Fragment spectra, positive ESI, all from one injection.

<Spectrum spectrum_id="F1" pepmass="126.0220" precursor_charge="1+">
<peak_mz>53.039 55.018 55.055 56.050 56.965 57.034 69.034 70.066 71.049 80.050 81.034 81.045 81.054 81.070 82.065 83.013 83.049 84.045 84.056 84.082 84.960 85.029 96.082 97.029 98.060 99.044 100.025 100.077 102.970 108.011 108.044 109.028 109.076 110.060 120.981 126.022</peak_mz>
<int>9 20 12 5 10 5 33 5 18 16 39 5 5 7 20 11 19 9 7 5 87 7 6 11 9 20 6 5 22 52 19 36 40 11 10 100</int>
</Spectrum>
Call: Ion formula probably C2H8NO3S+. Some main peaks are unassigned, so the spectrum may be mixed. Retention time: 25 s.

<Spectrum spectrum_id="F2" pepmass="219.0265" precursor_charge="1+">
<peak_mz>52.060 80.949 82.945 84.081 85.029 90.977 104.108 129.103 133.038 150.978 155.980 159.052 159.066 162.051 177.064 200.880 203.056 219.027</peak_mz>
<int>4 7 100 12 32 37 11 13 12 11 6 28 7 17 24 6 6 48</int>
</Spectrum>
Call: Fragments with one fitting formula: 85.029 C4H5O2+. Retention time: 18 s.

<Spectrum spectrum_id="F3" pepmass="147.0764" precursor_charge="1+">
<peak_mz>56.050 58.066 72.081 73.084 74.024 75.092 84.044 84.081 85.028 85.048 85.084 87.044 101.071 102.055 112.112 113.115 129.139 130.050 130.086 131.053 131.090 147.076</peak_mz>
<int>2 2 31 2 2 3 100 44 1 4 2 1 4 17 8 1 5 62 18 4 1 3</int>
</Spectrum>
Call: [M+H]+ of C5H10N2O3, probably Glutamine, NC(=O)CCC(N)C(=O)O. Estimated probability 0.88. Retention time: 23 s.
Peak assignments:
- 72.081: C4H10N+ (loss of CHNO3)
- 84.044: C4H6NO+ (loss of CH5NO2)
- 101.071: C4H9N2O+ (loss of CH2O2)
- 102.055: C4H8NO2+ (loss of CH3NO)
- 130.050: C5H8NO3+ (loss of NH3)
- 147.076: C5H11N2O3+ (precursor)
Ranked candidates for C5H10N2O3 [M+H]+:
- Glutamine, NC(=O)CCC(N)C(=O)O: 0.88
- not listed: 0.12

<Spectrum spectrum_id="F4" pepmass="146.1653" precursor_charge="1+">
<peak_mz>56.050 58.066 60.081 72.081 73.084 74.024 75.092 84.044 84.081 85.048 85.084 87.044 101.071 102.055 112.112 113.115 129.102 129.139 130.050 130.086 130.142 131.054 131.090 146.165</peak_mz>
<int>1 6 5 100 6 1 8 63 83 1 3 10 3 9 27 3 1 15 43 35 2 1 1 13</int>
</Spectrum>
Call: [M+H]+ of C7H19N3: spermidine, NCCCCNCCCN. Some main peaks are unassigned, so the spectrum may be mixed. Retention time: 20 s.

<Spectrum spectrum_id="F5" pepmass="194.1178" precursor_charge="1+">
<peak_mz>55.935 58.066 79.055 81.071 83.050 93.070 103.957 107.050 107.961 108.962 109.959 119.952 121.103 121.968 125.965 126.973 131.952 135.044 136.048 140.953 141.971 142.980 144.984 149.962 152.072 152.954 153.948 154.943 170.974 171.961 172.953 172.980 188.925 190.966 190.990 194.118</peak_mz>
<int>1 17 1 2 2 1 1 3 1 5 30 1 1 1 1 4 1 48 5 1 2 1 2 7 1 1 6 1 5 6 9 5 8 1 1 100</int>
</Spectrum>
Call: Ion formula probably C11H16NO2+. Retention time: 15 s.

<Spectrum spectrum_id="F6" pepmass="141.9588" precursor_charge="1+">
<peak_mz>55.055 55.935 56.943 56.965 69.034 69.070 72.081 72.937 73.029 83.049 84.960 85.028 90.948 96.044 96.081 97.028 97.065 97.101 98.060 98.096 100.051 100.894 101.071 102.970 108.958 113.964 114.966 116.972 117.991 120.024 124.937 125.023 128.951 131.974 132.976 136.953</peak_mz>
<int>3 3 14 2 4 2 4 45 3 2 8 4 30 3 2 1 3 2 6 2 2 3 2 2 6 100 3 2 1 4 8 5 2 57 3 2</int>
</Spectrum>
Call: Reads as inorganic or metal-containing ion. Estimated probability 0.80. Retention time: 29 s.

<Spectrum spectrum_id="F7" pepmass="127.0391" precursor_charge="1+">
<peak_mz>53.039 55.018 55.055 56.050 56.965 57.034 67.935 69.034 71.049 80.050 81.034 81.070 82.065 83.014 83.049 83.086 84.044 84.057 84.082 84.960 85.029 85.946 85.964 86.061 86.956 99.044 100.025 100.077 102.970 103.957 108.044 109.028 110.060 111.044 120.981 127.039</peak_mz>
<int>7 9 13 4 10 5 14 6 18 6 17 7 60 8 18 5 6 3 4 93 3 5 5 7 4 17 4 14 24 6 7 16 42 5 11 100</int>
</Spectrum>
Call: Composition C6H7O3+; not identified further. A better scan would help confirm this. Some main peaks are unassigned, so the spectrum may be mixed. Retention time: 15 s.

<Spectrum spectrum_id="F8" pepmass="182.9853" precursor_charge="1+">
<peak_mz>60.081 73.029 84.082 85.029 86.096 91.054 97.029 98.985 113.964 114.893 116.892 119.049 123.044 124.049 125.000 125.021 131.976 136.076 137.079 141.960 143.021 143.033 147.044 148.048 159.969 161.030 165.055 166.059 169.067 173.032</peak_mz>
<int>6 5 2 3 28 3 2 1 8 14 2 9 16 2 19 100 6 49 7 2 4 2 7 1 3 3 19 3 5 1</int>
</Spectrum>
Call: Reads as inorganic or metal-containing ion. A better scan would help confirm this. Estimated probability 0.78. Retention time: 17 s.

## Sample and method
Organism: Mus musculus
Instrument: Q-Exactive
Preparation in this study: Portal vein blood, C18 reversed-phase LC-MS in positive mode on a Q-Exactive.
Material: portal vein blood
Medium: high-fat diet
Treatment: air (control)
Method: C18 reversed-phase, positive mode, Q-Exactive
Latitude and longitude as deposited: 32.84 N, 117.26 W
Genotype: LDLR knockout
Time: 4 weeks
Study: Mouse Blood Metabolites
Keywords: Mouse, Blood
